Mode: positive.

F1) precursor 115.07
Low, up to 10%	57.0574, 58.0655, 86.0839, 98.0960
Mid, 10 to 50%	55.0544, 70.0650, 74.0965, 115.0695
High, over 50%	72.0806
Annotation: No confident match or formula. Observed at 661 s.

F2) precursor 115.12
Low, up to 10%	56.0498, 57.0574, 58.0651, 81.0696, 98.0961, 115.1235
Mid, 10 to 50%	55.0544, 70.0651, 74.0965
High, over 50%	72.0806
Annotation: No annotation. Observed at 661 s.

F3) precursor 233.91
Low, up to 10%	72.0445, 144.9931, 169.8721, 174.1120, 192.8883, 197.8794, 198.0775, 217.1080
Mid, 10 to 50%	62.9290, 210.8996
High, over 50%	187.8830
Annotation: Reads as inorganic or metal-containing ion. Observed at 659 s.

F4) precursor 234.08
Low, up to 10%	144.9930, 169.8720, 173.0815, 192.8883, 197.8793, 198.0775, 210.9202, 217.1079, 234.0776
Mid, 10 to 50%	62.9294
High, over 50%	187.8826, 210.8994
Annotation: Reads as inorganic or metal-containing ion. Observed at 660 s.

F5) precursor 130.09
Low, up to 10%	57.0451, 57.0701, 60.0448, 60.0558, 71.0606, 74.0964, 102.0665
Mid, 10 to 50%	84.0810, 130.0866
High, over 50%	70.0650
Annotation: Not annotated. Observed at 659 s.

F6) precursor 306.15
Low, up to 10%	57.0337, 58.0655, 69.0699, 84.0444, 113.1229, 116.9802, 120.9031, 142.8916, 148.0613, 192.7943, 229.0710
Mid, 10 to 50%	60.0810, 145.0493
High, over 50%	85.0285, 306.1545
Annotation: Fragments with one fitting formula: 85.0285 C4H5O2+, 60.0810 C3H10N+, 57.0337 C3H5O+. Observed at 661 s.

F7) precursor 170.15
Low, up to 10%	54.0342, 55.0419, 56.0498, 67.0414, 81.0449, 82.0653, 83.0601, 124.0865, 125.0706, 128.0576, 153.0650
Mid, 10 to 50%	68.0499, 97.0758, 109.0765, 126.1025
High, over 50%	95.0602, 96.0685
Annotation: Unknown. Observed at 657 s.

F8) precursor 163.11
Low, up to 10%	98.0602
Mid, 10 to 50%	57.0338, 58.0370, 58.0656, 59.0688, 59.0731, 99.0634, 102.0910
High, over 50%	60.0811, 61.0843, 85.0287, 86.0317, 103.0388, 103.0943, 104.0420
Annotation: Fragments with one fitting formula: 60.0811 C3H10N+, 58.0656 C3H8N+, 57.0338 C3H5O+. Observed at 659 s.

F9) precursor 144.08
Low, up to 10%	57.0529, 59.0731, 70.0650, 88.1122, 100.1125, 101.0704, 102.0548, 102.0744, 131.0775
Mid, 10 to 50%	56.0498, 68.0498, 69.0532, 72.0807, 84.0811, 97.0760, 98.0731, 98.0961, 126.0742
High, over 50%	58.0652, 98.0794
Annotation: Fragments with one fitting formula: 70.0650 C4H8N+, 68.0498 C4H6N+, 56.0498 C3H6N+. Observed at 656 s.

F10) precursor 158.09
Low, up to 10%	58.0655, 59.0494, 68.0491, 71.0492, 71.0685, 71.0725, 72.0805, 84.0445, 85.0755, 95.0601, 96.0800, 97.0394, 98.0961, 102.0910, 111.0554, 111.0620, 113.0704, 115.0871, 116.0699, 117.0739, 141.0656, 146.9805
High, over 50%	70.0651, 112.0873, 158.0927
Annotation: No confident match or formula. Observed at 659 s.

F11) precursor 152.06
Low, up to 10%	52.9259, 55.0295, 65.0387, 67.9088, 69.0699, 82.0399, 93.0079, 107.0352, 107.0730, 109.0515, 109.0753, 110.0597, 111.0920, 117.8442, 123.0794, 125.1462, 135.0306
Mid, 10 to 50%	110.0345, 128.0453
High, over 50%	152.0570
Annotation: Unknown. Observed at 660 s.

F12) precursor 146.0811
Low, up to 10%	55.0543, 60.0809, 62.9295, 67.0419, 70.0649, 72.0804, 84.0810, 86.0596, 87.0441, 96.0684, 101.0598, 109.0764, 114.0657, 116.0699, 121.9658, 122.0715, 122.9694, 124.0867, 125.0708, 126.0554, 126.1024, 128.0699
Mid, 10 to 50%	143.0813
High, over 50%	82.0653, 100.0755, 146.0804
Annotation: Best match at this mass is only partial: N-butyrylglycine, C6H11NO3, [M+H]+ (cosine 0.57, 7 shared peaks). Fragments with one fitting formula: 109.0764 C6H9N2+, 100.0755 C5H10NO+, 87.0441 C4H7O2+, 82.0653 C5H8N+, 60.0809 C3H10N+. Observed at 657 s.

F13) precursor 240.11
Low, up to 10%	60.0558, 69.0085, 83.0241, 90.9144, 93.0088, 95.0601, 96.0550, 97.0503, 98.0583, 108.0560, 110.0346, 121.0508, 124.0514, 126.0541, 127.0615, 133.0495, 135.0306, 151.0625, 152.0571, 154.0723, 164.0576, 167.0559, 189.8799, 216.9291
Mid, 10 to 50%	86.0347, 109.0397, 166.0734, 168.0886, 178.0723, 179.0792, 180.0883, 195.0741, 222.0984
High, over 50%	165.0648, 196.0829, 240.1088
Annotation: Fragments with one fitting formula: 110.0346 C4H4N3O+, 109.0397 C5H5N2O+, 108.0560 C5H6N3+. Observed at 659 s.

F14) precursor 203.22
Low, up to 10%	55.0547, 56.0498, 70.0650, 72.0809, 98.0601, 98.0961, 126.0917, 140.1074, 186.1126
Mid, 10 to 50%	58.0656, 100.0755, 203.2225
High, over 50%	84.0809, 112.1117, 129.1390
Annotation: Not annotated. Observed at 657 s.

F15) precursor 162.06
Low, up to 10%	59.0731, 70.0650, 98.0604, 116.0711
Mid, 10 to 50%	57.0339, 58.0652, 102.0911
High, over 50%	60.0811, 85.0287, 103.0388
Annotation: Fragments with one fitting formula: 102.0911 C5H12NO+, 98.0604 C5H8NO+, 85.0287 C4H5O2+, 60.0811 C3H10N+, 58.0652 C3H8N+, 57.0339 C3H5O+. Observed at 659 s.

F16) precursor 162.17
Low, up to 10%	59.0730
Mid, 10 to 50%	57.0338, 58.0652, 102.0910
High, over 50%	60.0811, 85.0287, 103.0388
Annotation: Not annotated. Observed at 662 s.

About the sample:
Source: Homo sapiens
MS platform: Q Exactive
Sample metadata: smoking: NonSmoker; clinical group: resistant hypertension patients; material: urine; extract: chloroform/methanol/water (1:3:1); method: pHILIC, Q Exactive, positive mode MS/MS
Study: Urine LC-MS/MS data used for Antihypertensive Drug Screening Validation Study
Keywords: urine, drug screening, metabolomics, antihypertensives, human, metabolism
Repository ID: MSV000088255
